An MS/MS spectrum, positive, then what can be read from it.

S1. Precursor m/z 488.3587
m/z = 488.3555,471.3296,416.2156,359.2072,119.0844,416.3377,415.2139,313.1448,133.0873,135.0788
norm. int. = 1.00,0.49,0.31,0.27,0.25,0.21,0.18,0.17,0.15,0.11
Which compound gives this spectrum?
Tentative composition C26H50NO7+. The call may need more than this one scan. RT 67 s.

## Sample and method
Source: Mus musculus
Time: 1 year old
Sex: female
Method: QTOF positive mode
Material: retinal tissue
Title: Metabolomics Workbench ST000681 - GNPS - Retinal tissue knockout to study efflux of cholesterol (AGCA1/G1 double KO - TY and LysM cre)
Keywords: Metabolomics Workbench, ST000681, MS analysis
Repository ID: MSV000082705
